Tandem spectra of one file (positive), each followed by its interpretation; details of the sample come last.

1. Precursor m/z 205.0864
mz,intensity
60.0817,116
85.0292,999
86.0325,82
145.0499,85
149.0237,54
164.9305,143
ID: Tentative composition C12H13O3+. (p = 0.52). Eluted at 0.7 min.
Chance of each structure for C12H14O4 [M+H-H2O]+: Monobutyl phthalate, CCCCOC(=O)c1ccccc1C(=O)O (0.14) | something else (0.86)
Assigned peaks: 149.0237 C8H5O3+ | 85.0292 C4H5O2+

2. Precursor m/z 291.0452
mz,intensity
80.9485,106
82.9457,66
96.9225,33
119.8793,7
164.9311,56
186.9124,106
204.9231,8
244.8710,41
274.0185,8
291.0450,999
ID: Reads as inorganic or metal-containing ion. (p = 0.80). Eluted at 0.7 min.

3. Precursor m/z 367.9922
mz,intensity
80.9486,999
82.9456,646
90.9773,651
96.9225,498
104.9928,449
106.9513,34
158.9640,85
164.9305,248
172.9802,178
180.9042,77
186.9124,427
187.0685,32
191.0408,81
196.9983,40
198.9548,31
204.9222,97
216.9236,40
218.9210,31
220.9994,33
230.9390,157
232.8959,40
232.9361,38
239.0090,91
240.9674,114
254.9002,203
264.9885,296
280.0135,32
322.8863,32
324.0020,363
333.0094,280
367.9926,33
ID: Reads as inorganic or metal-containing ion. (p = 0.80). Eluted at 0.7 min.

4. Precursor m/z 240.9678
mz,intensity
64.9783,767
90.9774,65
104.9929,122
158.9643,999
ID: Likely salt cluster ion: C4H3O4F3Na3+. (p = 0.93). Eluted at 0.7 min.

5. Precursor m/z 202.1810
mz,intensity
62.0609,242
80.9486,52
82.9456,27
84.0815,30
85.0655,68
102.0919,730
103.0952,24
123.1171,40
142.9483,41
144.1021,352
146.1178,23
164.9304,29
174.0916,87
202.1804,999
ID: [M+H]+ of C11H23NO2; best candidate, uncertain: 4-Hydroxy-1-(2-hydroxyethyl)-2,2,6,6-tetramethylpiperidine, CC1(C)CC(O)CC(C)(C)N1CCO. (p = 0.55). Eluted at 0.7 min.
Chance of each structure for C11H23NO2 [M+H]+: 4-Hydroxy-1-(2-hydroxyethyl)-2,2,6,6-tetramethylpiperidine, CC1(C)CC(O)CC(C)(C)N1CCO (0.55) | 1-(1-hydroxyethyl)-2,2,6,6-tetramethylpiperidin-4-ol, CC(O)N1C(C)(C)CC(O)CC1(C)C (0.05) | something else (0.40)
Assigned peaks: 202.1804 precursor | 144.1021 C7H14NO2+ | 123.1171 C9H15+ | 102.0919 C5H12NO+ | 85.0655 C5H9O+ | 84.0815 C5H10N+ | 62.0609 C2H8NO+

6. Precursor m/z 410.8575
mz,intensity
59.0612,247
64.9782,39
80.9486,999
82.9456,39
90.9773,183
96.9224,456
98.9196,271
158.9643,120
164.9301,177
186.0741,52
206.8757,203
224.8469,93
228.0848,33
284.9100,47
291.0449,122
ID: Reads as inorganic or metal-containing ion. (p = 0.80). Eluted at 0.7 min.

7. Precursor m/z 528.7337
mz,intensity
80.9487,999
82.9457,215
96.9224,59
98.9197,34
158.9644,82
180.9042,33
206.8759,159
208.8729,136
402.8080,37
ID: Reads as inorganic or metal-containing ion. (p = 0.80). Eluted at 0.7 min.

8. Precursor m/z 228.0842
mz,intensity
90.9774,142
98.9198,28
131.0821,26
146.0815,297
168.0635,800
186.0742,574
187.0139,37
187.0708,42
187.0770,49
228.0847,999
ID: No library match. No confident formula. Losses from the precursor: C2H2O to 186.0742, C2H4O2 to 168.0635. Fragments with one fitting formula: 146.0815 C6H12NO3+. Eluted at 0.7 min.

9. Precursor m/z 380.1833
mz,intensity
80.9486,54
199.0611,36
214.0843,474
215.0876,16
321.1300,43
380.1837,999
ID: [M+Na]+ of C21H27NO4; best candidate, uncertain: Laudanosine, COc1ccc(CC2c3cc(OC)c(OC)cc3CCN2C)cc1OC. (p = 0.67). Eluted at 0.8 min.
Chance of each structure for C21H27NO4 [M+Na]+: Laudanosine, COc1ccc(CC2c3cc(OC)c(OC)cc3CCN2C)cc1OC (0.67) | COc1cc2c(cc1OC)C(Cc1cccc(OC)c1OC)N(C)CC2 (0.05) | something else (0.28)
Assigned peaks: 380.1837 precursor | 214.0843 C11H13NNaO2+

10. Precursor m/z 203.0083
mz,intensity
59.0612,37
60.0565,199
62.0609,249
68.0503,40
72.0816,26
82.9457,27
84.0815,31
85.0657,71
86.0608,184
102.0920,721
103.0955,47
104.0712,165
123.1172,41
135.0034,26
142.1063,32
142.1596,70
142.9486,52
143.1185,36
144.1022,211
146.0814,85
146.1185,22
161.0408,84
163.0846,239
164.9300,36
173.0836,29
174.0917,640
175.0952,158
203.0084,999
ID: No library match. No confident formula. Eluted at 0.8 min.

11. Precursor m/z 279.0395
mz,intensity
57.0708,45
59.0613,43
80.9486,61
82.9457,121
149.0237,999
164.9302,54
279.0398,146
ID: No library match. No confident formula. Fragments with one fitting formula: 149.0237 C8H5O3+. Eluted at 0.8 min.

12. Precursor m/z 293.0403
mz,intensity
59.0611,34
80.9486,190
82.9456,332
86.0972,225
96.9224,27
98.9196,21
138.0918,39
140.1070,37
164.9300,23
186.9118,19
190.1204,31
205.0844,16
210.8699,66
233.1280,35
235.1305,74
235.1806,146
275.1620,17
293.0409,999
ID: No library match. No confident formula. Fragments with one fitting formula: 86.0972 C5H12N+, 59.0611 C2H7N2+. Eluted at 0.8 min.

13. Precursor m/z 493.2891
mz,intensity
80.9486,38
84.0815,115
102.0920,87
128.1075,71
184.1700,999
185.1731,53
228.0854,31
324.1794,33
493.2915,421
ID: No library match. No confident formula. Fragments with one fitting formula: 128.1075 C7H14NO+, 102.0920 C5H12NO+, 84.0815 C5H10N+. Eluted at 0.8 min.

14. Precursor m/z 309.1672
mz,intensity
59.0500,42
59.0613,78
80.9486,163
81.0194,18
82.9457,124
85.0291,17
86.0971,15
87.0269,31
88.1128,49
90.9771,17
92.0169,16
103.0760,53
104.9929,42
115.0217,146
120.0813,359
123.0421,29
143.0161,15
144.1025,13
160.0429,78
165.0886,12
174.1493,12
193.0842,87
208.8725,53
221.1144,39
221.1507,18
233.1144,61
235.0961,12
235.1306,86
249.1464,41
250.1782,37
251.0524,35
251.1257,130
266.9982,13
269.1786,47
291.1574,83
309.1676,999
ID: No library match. No confident formula. Losses from the precursor: H2O to 291.1574, C2H4O2 to 249.1464. Fragments with one fitting formula: 120.0813 C8H10N+, 103.0760 C5H11O2+, 88.1128 C5H14N+. Eluted at 0.8 min.

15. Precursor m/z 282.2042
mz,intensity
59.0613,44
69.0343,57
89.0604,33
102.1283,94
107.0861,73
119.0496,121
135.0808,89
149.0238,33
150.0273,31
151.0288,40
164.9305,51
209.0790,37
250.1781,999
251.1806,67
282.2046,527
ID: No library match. No confident formula. Losses from the precursor: CH4O to 250.1781. Fragments with one fitting formula: 102.1283 C6H16N+, 69.0343 C4H5O+. Eluted at 0.8 min.

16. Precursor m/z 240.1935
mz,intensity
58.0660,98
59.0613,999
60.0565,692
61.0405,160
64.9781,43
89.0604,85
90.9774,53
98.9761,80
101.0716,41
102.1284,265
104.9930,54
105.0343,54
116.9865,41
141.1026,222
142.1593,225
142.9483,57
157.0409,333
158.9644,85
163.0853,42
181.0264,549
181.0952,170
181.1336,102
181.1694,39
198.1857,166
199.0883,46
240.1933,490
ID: The ion is C12H27NNaO2+. Another ion of the same compound would help confirm this. Some main peaks are unassigned, so the spectrum may be mixed. Eluted at 0.8 min.

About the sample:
Sample origin: Homo sapiens
Study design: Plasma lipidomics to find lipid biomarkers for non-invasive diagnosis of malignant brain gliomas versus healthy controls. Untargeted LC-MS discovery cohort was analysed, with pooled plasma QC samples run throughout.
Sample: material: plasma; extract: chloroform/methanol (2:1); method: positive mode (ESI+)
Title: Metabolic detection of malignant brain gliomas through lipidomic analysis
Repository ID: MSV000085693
